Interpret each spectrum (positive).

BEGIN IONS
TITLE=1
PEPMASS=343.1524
97.0983 4
105.0064 3
105.0294 19
106.0381 4
163.0277 12
163.0754 100 C10H11O2+ (piece *CC(C)OC(=O)c1ccccc1)
164.0318 4
164.0826 8
165.0819 5
177.1537 3
180.9585 3
193.1425 3
219.1603 6
246.2833 2
277.1913 5
287.1843 3
289.1648 3
298.9954 3
303.1806 3
313.0421 5
324.2845 3
327.2715 5
340.2688 3
341.1836 1
341.2125 3
341.2723 4
341.3213 4
END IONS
[M+H]+ of C20H22O5, probably Di(propylene glycol) dibenzoate, CC(COCC(C)OC(=O)c1ccccc1)OC(=O)c1ccccc1. A better scan would help confirm this. RT 446 s.
Ranked candidates for C20H22O5 [M+H]+: 0.78 Di(propylene glycol) dibenzoate, CC(COCC(C)OC(=O)c1ccccc1)OC(=O)c1ccccc1 | 0.04 3-(3-benzoyloxypropoxy)propyl benzoate, O=C(OCCCOCCCOC(=O)c1ccccc1)c1ccccc1 | 0.04 2-(2-benzoyloxypropoxy)propyl benzoate, CC(COC(=O)c1ccccc1)OCC(C)OC(=O)c1ccccc1 | 0.14 none of these

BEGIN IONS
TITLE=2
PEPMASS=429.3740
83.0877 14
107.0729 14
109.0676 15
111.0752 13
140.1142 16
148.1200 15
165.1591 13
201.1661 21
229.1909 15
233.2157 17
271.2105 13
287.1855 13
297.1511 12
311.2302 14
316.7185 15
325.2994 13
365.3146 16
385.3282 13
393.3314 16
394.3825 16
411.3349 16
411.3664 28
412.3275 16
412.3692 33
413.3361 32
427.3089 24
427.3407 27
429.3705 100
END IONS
Best ion formula, uncertain: C29H49O2+. A better scan would help confirm this. Some main peaks are unassigned, so the spectrum may be mixed. RT 446 s.

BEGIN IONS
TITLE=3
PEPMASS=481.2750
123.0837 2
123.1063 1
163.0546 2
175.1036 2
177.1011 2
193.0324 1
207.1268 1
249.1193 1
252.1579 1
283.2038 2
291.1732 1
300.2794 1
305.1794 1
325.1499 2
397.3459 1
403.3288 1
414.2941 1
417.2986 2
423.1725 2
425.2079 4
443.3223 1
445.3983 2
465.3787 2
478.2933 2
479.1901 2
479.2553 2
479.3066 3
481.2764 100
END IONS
Best ion formula, uncertain: C24H42NaO8+. This ion alone may not settle the call. RT 448 s.

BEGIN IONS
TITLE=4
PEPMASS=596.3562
180.9911 37 C4H6O6P+
181.9947 7
188.9912 5
216.9907 10 C7H6O6P+
219.0047 7 C7H8O6P+
234.9972 21
237.0553 11 C15H9O3+
244.9470 4
244.9833 12 C8H6O7P+
262.9944 72 C8H8O8P+
263.9990 11
264.9923 3
291.0623 6
293.1058 5
319.0497 12
337.0681 5
349.1800 10 C16H30O6P+
375.1191 5
393.1403 4
449.1920 15
505.2593 21
506.2559 6
523.2682 5 C24H44O10P+ (loss of C4H11N)
579.2017 3
579.3278 100 C28H52O10P+ (loss of NH3)
580.2659 5
580.3290 28
581.3431 7
END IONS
Best ion formula, uncertain: C28H55NO10P+. RT 449 s.

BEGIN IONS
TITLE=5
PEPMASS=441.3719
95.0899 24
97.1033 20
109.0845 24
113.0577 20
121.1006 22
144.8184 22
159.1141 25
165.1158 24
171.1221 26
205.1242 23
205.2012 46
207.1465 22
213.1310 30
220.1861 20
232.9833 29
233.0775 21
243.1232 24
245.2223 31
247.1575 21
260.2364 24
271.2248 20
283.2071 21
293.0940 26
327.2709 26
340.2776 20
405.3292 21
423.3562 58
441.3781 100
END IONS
Best ion formula, uncertain: C30H49O2+. Some main peaks are unassigned, so the spectrum may be mixed. RT 452 s.

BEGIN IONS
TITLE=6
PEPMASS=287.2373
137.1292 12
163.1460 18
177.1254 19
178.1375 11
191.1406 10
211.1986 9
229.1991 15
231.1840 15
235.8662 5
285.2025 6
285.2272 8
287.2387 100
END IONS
Best ion formula, uncertain: C20H31O+. A better scan would help confirm this. RT 452 s.

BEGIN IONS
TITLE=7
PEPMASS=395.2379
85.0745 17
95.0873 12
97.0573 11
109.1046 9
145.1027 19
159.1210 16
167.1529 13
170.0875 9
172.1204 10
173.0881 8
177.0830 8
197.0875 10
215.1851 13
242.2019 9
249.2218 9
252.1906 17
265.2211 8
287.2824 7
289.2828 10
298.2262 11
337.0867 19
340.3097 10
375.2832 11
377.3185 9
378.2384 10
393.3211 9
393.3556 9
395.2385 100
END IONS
Fragments with one fitting formula: 95.0873 C7H11+, 85.0745 C4H9N2+. RT 452 s.

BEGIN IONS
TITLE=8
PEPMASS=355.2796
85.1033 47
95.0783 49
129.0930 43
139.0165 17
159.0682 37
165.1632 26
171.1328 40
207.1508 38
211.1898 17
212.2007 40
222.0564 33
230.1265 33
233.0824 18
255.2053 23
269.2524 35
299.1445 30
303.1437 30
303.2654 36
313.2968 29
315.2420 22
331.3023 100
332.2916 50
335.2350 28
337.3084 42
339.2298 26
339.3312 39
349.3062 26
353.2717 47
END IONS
Best ion formula, uncertain: C21H39O4+. A better scan would help confirm this. RT 454 s.

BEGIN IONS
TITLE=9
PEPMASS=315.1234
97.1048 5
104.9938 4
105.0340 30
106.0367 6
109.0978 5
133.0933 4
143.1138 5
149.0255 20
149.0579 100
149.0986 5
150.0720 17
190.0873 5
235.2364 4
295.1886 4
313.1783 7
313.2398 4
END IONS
Best ion formula, uncertain: C18H19O5+. A better scan would help confirm this. Some main peaks are unassigned, so the spectrum may be mixed. RT 455 s.

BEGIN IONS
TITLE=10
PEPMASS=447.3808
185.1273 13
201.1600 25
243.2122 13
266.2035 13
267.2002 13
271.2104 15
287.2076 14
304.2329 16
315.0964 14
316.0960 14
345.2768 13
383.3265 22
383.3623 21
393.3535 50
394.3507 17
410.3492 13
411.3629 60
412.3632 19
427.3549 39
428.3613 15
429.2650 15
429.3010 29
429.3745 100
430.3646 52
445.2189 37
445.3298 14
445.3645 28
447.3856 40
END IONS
Best ion formula, uncertain: C29H51O3+. Some main peaks are unassigned, so the spectrum may be mixed. RT 455 s.

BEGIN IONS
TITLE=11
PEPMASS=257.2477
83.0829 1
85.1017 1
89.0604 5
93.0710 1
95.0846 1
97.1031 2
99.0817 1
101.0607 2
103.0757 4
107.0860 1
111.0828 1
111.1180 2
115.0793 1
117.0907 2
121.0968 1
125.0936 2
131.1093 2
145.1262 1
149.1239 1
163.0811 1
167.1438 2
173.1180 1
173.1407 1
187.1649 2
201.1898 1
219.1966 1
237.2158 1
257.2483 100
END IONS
Composition C16H33O2+; not identified further. RT 457 s.

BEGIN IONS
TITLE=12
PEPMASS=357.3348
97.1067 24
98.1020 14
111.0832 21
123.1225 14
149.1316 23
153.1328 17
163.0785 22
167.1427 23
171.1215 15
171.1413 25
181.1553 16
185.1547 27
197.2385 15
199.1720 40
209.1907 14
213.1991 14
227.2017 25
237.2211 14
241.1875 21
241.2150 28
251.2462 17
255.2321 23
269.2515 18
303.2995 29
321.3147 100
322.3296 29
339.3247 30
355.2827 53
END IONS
Best ion formula, uncertain: C22H45O3+. Some main peaks are unassigned, so the spectrum may be mixed. RT 458 s.

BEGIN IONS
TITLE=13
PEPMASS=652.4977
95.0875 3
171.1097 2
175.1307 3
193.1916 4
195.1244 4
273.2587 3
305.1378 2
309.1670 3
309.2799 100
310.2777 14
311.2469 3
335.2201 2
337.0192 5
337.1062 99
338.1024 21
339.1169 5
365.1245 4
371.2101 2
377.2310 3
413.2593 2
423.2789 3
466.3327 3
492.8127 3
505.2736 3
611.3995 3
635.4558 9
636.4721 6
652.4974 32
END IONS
Tentatively CCCCCCCCC=CCCCCCCCC(=O)OCCOCCOCCOCCOCCOCCOCCOCCO or a related isomer (C34H66O10, [M+NH4]+). RT 460 s.

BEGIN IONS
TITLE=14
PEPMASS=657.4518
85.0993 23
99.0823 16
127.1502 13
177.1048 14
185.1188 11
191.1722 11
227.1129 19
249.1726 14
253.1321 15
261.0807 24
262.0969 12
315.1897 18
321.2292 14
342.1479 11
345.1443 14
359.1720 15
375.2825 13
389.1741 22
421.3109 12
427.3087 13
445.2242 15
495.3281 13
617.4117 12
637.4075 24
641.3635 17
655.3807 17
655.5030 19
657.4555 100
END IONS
Composition C34H66NaO10+; not identified further. This ion alone may not settle the call. RT 462 s.

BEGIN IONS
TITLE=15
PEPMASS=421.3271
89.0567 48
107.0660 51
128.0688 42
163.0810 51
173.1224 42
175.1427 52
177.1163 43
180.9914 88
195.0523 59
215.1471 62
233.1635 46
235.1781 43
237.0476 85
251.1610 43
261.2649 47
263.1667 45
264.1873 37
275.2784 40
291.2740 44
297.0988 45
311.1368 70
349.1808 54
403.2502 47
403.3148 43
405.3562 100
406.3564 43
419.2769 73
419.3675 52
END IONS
Best ion formula, uncertain: C24H46NaO4+. This ion alone may not settle the call. Some main peaks are unassigned, so the spectrum may be mixed. RT 462 s.

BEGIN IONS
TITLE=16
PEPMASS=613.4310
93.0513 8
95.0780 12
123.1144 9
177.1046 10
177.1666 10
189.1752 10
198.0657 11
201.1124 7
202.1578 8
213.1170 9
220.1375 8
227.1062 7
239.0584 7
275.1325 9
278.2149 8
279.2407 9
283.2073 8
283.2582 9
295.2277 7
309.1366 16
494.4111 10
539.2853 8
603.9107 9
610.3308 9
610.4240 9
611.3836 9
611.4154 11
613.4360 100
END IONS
Best ion formula, uncertain: C32H62NaO9+. This ion alone may not settle the call. RT 463 s.

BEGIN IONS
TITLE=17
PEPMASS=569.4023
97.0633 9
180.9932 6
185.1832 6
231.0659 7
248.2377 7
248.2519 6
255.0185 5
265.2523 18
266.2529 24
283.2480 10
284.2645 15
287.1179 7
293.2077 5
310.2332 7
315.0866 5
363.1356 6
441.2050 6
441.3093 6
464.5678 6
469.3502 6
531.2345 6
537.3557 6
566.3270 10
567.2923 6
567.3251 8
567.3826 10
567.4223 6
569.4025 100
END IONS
Composition C30H58NaO8+; not identified further. This ion alone may not settle the call. RT 464 s.

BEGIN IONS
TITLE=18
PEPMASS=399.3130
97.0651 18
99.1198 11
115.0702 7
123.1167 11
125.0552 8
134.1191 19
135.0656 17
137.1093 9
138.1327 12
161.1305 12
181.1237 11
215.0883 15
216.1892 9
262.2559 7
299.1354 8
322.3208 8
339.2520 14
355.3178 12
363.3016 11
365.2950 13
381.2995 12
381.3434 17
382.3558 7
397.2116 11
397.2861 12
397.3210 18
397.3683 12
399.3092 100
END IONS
Best ion formula, uncertain: C23H43O5+. A better scan would help confirm this. RT 465 s.

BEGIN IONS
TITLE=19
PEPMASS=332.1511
123.1193 15
149.0580 100 C9H9O2+
150.0603 28
193.1899 8
203.1738 11
240.2678 5
256.2592 3
275.1430 11
281.2494 7
313.2051 11
315.1924 10
315.3079 12
317.2226 3
329.1743 9
END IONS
Best ion formula, uncertain: C18H22NO5+. A better scan would help confirm this. RT 467 s.
Ranked candidates for C18H18O5 [M+NH4]+: 0.29 Diethylene glycol dibenzoate, O=C(OCCOCCOC(=O)c1ccccc1)c1ccccc1 | 0.71 none of these

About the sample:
Species: Homo sapiens
Mass spectrometer: maXis
Preparation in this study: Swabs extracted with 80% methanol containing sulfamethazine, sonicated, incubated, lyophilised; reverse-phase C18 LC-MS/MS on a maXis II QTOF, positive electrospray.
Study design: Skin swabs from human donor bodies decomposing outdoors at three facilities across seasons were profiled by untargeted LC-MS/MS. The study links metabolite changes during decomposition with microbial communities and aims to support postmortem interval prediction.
Sample metadata: extract: 80% methanol; clinical group: deceased; material: skin swab; method: reverse phase C18, positive ESI, maXis II; treatment: decomposition of donor body outdoors
Dataset: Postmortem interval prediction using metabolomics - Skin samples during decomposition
